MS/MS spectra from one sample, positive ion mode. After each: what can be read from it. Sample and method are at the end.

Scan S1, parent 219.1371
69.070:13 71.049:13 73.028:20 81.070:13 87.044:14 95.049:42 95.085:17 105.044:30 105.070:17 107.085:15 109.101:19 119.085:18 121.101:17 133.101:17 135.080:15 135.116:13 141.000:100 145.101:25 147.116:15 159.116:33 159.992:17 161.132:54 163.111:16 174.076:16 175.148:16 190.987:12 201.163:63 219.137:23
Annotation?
C14H19O2+; most likely C14H18O2 as [M+H]+. No structure assigned. Retention 467 s.
Annotated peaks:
219.137 C14H19O2+ precursor
175.148 C13H19+ (CO2 lost)
163.111 C11H15O+ (C3H4O lost)
161.132 C12H17+ (C2H2O2 lost)
159.116 C12H15+ (C2H4O2 lost)
147.116 C11H15+ (C3H4O2 lost)
145.101 C11H13+ (C3H6O2 lost)
135.116 C10H15+ (C4H4O2 lost)
135.080 C9H11O+ (C5H8O lost)
121.101 C9H13+ (C5H6O2 lost)
119.085 C9H11+
109.101 C8H13+
107.085 C8H11+
105.070 C8H9+
95.085 C7H11+
95.049 C6H7O+
87.044 C4H7O2+
81.070 C6H9+
73.028 C3H5O2+
71.049 C4H7O+
69.070 C5H9+

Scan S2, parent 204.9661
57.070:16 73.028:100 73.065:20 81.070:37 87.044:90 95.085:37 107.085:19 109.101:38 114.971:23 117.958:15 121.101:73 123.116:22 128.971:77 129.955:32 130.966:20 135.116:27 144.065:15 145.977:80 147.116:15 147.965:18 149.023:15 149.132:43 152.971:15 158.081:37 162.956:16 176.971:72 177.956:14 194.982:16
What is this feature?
Precursor loses HCN to 177.956, CO to 176.971, C2H2O to 162.956, C2H2O3 to 130.966. Retention 469 s.

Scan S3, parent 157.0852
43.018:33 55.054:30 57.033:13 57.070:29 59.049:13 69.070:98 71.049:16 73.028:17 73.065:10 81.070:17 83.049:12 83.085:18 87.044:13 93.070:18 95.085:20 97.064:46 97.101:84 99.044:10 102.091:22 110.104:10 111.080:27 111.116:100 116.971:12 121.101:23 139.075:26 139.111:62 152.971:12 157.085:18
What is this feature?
C8H13O3+; most likely C8H12O3 as [M+H]+. No structure assigned. Retention 469 s.
Annotated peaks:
157.085 C8H13O3+ precursor
139.075 C8H11O2+ (H2O lost)
111.080 C7H11O+ (CH2O2 lost)
99.044 C5H7O2+ (C3H6O lost)
97.064 C6H9O+ (C2H4O2 lost)
95.085 C7H11+ (CH2O3 lost)
93.070 C7H9+ (CH2O2 + H2O lost)
87.044 C4H7O2+ (C4H6O lost)
83.085 C6H11+ (C2H2O3 lost)
83.049 C5H7O+ (C3H6O2 lost)
81.070 C6H9+ (C2H4O3 lost)
73.065 C4H9O+ (C4H4O2 lost)
73.028 C3H5O2+ (C5H8O lost)
71.049 C4H7O+ (C4H6O2 lost)
69.070 C5H9+ (C3H4O3 lost)
59.049 C3H7O+ (C5H6O2 lost)
57.070 C4H9+
57.033 C3H5O+
55.054 C4H7+
43.018 C2H3O+

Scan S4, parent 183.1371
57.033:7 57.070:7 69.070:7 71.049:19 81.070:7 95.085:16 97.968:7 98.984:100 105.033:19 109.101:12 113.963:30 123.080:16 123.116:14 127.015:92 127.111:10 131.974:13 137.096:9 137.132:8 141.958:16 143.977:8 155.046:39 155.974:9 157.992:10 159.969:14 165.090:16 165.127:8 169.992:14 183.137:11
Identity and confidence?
Tentative composition C11H19O2+. Another ion of the same compound would help confirm this. Much of the strong signal is not assigned to this ion. Retention 465 s.

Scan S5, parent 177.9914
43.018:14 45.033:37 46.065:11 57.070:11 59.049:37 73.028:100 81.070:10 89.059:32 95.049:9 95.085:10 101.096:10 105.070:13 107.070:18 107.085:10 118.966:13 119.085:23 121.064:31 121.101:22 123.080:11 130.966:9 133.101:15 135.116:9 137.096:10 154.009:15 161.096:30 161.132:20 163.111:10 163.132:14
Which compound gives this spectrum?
By mass alone: 73.028 C3H5O2+, 45.033 C2H5O+, 43.018 C2H3O+. Retention 468 s.

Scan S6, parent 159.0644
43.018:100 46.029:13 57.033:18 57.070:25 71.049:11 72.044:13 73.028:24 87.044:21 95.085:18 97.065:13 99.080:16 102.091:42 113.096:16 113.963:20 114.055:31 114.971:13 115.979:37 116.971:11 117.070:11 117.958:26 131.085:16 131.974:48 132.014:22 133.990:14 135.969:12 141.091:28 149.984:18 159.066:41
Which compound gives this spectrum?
C7H11O4+; most likely C7H10O4 as [M+H]+. No structure assigned. Retention 465 s.

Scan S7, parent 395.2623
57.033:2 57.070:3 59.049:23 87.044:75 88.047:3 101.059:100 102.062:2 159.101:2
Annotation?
C19H39O8+; most likely C19H38O8 as [M+H]+. No structure assigned. Retention 467 s.
Annotated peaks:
101.059 C5H9O2+
87.044 C4H7O2+
59.049 C3H7O+

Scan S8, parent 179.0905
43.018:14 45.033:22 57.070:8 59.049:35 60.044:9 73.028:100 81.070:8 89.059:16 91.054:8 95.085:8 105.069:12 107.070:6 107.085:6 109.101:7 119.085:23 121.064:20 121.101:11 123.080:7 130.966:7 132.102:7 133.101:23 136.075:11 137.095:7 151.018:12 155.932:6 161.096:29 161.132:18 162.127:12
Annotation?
C7H15O5+; most likely C7H14O5 as [M+H]+. No structure assigned. Retention 469 s.
Annotated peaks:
107.070 C4H11O3+ (C3H4O2 lost)
89.059 C4H9O2+ (C3H6O3 lost)
81.070 C6H9+ (CH6O5 lost)
73.028 C3H5O2+
59.049 C3H7O+
57.070 C4H9+
45.033 C2H5O+
43.018 C2H3O+

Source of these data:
Sample origin: Archangium primigenium
Instrument: Orbitrap Fusion
Sample: method: Orbitrap Fusion
Study: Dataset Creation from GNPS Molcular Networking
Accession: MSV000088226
